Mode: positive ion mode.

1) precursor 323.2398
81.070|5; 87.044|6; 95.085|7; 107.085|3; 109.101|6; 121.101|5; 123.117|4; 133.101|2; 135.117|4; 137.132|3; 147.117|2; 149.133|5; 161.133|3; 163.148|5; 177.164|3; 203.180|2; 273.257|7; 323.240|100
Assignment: Small ions: 163.148 C12H19+, 161.133 C12H17+, 149.133 C11H17+, 147.117 C11H15+, 133.101 C10H13+, 123.117 C9H15+, 121.101 C9H13+, 109.101 C8H13+, 107.085 C8H11+, 95.085 C7H11+, 87.044 C4H7O2+, 81.070 C6H9+. No confident formula. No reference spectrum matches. Eluted at 11.1 min.

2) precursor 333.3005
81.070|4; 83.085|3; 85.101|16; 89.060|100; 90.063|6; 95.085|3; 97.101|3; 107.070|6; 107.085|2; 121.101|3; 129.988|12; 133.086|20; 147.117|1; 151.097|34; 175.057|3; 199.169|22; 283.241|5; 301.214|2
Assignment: Small ions: 107.070 C4H11O3+, 89.060 C4H9O2+, 85.101 C6H13+. Possible markers: 89.060 (polyethylene glycol unit). No confident formula. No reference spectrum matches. Eluted at 11.1 min.

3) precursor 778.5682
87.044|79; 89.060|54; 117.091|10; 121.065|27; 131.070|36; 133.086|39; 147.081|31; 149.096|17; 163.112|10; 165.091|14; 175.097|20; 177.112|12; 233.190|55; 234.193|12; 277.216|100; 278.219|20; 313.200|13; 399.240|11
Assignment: Small ions: 89.060 C4H9O2+, 87.044 C4H7O2+. Possible markers: 89.060 (polyethylene glycol unit). No confident formula. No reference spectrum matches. Eluted at 11.0 min.

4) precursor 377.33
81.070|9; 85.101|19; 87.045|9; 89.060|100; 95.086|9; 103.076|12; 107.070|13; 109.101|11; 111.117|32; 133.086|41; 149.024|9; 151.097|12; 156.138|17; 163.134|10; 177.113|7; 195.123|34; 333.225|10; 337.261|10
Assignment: Small ions: 111.117 C8H15+, 109.101 C8H13+, 107.070 C4H11O3+, 95.086 C7H11+, 89.060 C4H9O2+, 87.045 C4H7O2+, 85.101 C6H13+, 81.070 C6H9+. Possible markers: 89.060 (polyethylene glycol unit). No confident formula. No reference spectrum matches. Eluted at 11.0 min.

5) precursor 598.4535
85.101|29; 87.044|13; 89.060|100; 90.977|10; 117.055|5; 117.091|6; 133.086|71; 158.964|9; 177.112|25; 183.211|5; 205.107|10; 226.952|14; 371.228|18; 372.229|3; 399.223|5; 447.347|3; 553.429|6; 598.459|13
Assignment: Small ions: 117.055 C5H9O3+, 89.060 C4H9O2+, 87.044 C4H7O2+, 85.101 C6H13+. Possible markers: 89.060 (polyethylene glycol unit). No confident formula. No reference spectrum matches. Eluted at 11.1 min.

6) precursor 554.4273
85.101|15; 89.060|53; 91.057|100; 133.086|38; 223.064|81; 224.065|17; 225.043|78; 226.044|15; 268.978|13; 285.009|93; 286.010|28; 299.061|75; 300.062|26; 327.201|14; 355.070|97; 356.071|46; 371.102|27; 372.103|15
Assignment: Likely siloxane background ion. Eluted at 11.2 min.

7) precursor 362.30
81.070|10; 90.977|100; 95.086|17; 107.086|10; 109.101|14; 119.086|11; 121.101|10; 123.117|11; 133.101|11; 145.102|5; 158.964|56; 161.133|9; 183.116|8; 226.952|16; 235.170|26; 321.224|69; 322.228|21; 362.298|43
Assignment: Small ions: 161.133 C12H17+, 145.102 C11H13+, 133.101 C10H13+, 123.117 C9H15+, 121.101 C9H13+, 119.086 C9H11+, 109.101 C8H13+, 107.086 C8H11+, 95.086 C7H11+, 81.070 C6H9+. No confident formula. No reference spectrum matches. Eluted at 11.0 min.

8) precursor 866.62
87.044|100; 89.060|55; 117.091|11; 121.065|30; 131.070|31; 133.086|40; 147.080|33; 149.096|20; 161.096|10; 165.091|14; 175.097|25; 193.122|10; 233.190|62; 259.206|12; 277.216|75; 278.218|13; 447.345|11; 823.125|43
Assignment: Small ions: 89.060 C4H9O2+, 87.044 C4H7O2+. Possible markers: 89.060 (polyethylene glycol unit). No confident formula. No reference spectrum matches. Eluted at 11.0 min.

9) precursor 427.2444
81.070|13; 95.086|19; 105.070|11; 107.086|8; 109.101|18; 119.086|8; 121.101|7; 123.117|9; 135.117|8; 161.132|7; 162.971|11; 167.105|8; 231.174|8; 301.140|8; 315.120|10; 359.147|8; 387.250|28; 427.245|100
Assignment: Small ions: 161.132 C12H17+, 135.117 C10H15+, 123.117 C9H15+, 121.101 C9H13+, 119.086 C9H11+, 109.101 C8H13+, 107.086 C8H11+, 105.070 C8H9+, 95.086 C7H11+, 81.070 C6H9+. No confident formula. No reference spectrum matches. Eluted at 11.0 min.

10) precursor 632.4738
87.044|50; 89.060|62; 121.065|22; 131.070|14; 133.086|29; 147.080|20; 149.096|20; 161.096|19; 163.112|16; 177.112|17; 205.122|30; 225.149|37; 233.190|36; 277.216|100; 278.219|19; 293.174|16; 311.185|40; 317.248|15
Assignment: Small ions: 89.060 C4H9O2+, 87.044 C4H7O2+. Possible markers: 89.060 (polyethylene glycol unit). No confident formula. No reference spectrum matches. Eluted at 11.0 min.

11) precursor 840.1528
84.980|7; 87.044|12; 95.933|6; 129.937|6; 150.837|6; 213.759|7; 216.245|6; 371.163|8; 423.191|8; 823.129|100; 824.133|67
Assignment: Small ions: 87.044 C4H7O2+. No confident formula. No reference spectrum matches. Eluted at 11.0 min.

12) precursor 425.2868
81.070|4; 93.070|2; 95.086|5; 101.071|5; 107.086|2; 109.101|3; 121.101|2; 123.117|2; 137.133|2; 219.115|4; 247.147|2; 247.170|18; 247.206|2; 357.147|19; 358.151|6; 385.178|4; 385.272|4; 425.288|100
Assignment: Small ions: 137.133 C10H17+, 123.117 C9H15+, 121.101 C9H13+, 109.101 C8H13+, 107.086 C8H11+, 101.071 C4H9N2O+, 95.086 C7H11+, 93.070 C7H9+, 81.070 C6H9+. No confident formula. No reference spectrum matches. Eluted at 11.1 min.

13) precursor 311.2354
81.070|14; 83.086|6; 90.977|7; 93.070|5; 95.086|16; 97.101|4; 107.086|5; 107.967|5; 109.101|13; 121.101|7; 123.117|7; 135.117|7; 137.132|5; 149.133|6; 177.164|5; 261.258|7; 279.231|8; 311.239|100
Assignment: Small ions: 149.133 C11H17+, 137.132 C10H17+, 135.117 C10H15+, 123.117 C9H15+, 121.101 C9H13+, 109.101 C8H13+, 107.086 C8H11+, 97.101 C7H13+, 95.086 C7H11+, 93.070 C7H9+, 83.086 C6H11+, 81.070 C6H9+. No confident formula. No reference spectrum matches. Eluted at 11.1 min.

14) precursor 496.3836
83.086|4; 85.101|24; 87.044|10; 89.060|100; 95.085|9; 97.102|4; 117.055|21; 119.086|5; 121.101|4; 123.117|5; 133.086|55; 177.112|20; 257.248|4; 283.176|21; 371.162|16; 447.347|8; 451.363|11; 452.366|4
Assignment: Small ions: 117.055 C5H9O3+, 95.085 C7H11+, 89.060 C4H9O2+, 87.044 C4H7O2+, 85.101 C6H13+. Possible markers: 89.060 (polyethylene glycol unit). No confident formula. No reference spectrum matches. Eluted at 11.1 min.

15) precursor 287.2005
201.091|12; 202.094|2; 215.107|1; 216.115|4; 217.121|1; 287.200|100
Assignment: No confident formula. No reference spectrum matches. Eluted at 11.1 min.

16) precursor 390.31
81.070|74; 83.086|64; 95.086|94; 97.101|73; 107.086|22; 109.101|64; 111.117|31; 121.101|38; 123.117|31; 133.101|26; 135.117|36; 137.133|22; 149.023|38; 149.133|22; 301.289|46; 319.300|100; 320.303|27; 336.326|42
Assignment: Small ions: 149.133 C11H17+, 137.133 C10H17+, 133.101 C10H13+, 123.117 C9H15+, 121.101 C9H13+, 111.117 C8H15+, 109.101 C8H13+, 107.086 C8H11+, 97.101 C7H13+, 95.086 C7H11+, 83.086 C6H11+, 81.070 C6H9+. No confident formula. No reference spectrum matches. Eluted at 11.1 min.

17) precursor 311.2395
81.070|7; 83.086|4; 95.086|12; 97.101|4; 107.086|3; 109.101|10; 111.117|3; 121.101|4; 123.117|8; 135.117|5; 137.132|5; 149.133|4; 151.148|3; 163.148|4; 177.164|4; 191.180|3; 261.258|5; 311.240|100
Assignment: Small ions: 163.148 C12H19+, 151.148 C11H19+, 149.133 C11H17+, 135.117 C10H15+, 123.117 C9H15+, 121.101 C9H13+, 111.117 C8H15+, 109.101 C8H13+, 107.086 C8H11+, 97.101 C7H13+, 95.086 C7H11+, 83.086 C6H11+, 81.070 C6H9+. No confident formula. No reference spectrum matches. Eluted at 11.0 min.

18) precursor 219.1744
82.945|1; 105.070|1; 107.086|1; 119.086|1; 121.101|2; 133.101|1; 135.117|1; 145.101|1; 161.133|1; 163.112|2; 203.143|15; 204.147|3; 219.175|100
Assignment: Small ions: 161.133 C12H17+, 135.117 C10H15+, 133.101 C10H13+, 121.101 C9H13+, 119.086 C9H11+, 107.086 C8H11+, 105.070 C8H9+. No confident formula. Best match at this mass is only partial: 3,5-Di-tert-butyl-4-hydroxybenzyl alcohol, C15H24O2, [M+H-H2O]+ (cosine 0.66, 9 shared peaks). Eluted at 10.9 min.

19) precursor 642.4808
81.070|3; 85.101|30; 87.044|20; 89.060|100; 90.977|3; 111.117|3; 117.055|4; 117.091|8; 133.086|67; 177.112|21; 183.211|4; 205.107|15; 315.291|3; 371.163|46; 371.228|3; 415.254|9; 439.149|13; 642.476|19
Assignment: Small ions: 89.060 C4H9O2+, 87.044 C4H7O2+, 85.101 C6H13+. Possible markers: 89.060 (polyethylene glycol unit). No confident formula. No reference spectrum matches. Eluted at 11.1 min.

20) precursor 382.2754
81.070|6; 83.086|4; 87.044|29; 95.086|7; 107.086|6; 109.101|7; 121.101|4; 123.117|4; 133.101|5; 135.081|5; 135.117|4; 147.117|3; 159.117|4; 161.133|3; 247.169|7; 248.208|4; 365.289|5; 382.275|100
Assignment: Small ions: 161.133 C12H17+, 159.117 C12H15+, 147.117 C11H15+, 135.117 C10H15+, 133.101 C10H13+, 123.117 C9H15+, 121.101 C9H13+, 109.101 C8H13+, 107.086 C8H11+, 95.086 C7H11+, 87.044 C4H7O2+, 83.086 C6H11+, 81.070 C6H9+. No confident formula. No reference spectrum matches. Eluted at 11.0 min.

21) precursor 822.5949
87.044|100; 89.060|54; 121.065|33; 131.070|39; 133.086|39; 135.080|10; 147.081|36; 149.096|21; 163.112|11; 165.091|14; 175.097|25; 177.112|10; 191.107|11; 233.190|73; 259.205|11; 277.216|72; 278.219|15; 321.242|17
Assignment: Small ions: 89.060 C4H9O2+, 87.044 C4H7O2+. Possible markers: 89.060 (polyethylene glycol unit). No confident formula. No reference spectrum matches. Eluted at 11.0 min.

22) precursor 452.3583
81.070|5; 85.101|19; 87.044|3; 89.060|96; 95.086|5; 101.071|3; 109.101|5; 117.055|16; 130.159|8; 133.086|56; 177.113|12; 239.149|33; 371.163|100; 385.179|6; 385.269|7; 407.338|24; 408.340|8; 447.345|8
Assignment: Small ions: 130.159 C8H20N+, 117.055 C5H9O3+, 109.101 C8H13+, 95.086 C7H11+, 89.060 C4H9O2+, 85.101 C6H13+, 81.070 C6H9+. Possible markers: 89.060 (polyethylene glycol unit). No confident formula. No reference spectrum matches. Eluted at 11.1 min.

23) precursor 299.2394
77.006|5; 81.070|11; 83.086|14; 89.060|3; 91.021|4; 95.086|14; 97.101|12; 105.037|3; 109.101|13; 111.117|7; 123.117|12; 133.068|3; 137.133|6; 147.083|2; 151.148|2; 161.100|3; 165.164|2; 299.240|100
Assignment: Small ions: 151.148 C11H19+, 137.133 C10H17+, 123.117 C9H15+, 111.117 C8H15+, 109.101 C8H13+, 97.101 C7H13+, 95.086 C7H11+, 89.060 C4H9O2+, 83.086 C6H11+, 81.070 C6H9+. Possible markers: 89.060 (polyethylene glycol unit). No confident formula. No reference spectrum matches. Eluted at 11.0 min.

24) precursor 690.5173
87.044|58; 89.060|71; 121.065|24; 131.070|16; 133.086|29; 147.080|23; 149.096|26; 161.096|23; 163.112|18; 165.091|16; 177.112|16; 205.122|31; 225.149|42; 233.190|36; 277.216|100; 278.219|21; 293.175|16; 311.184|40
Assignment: Small ions: 89.060 C4H9O2+, 87.044 C4H7O2+. Possible markers: 89.060 (polyethylene glycol unit). No confident formula. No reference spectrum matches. Eluted at 11.1 min.

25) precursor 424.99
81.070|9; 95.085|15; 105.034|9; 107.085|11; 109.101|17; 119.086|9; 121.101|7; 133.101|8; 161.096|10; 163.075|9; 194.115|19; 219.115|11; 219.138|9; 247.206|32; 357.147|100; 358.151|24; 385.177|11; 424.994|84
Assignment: Small ions: 133.101 C10H13+, 121.101 C9H13+, 119.086 C9H11+, 109.101 C8H13+, 81.070 C6H9+. No confident formula. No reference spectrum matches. Eluted at 11.1 min.

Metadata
Source given for the study: environmental samples
Mass spectrometer: Q Exactive
Preparation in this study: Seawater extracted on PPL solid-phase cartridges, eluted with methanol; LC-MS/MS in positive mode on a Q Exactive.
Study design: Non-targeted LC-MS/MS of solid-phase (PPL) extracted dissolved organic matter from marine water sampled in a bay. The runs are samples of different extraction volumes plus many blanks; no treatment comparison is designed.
Material: seawater dissolved organic matter
Extract: PPL solid-phase extraction
Method: positive mode
Project: Marine DOM Hawaii K-Bay Survey
Tags: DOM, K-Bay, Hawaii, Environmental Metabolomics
